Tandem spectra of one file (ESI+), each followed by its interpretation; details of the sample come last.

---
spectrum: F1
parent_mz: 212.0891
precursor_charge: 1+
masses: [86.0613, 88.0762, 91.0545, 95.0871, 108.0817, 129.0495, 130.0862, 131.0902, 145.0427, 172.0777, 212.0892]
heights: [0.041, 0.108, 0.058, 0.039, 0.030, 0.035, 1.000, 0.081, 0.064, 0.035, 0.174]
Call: C8H15NNaO4+; most likely C8H15NO4 as [M+Na]+. No structure assigned. Likely class: Carboxylic acids and derivatives. Another ion of the same compound would help confirm this. Eluted at 301 s.
Peak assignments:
88.0762 C4H10NO+
91.0545 C7H7+
130.0862 C6H12NO2+ (C2H3NaO2 lost)
212.0892 precursor

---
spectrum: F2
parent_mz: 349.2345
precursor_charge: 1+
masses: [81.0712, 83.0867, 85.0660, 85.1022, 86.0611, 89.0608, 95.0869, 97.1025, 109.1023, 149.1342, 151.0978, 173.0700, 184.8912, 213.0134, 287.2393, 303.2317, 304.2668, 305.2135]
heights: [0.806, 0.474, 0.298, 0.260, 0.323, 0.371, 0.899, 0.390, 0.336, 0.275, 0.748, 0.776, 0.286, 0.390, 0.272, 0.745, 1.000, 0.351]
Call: Small ions: 151.0978 C7H11N4+. Eluted at 298 s.

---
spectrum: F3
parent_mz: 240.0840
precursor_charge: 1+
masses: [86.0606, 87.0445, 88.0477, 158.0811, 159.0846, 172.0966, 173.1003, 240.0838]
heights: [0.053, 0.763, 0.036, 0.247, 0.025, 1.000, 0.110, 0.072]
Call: Small ions: 172.0966 C8H14NO3+, 158.0811 C7H12NO3+, 87.0445 C4H7O2+, 86.0606 C4H8NO+. Candidate ion formulas, none certain: C9H15NNaO5+ (82% of fragment height). Eluted at 301 s.

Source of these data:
MS platform: Q-Exactive
Preparation in this study: Methanol extracts of Rothia isolates analysed by non-targeted LC-MS/MS on a Q-Exactive.
Run type: medium control
Extract: methanol
Dataset: Rothia Isolates
Accession: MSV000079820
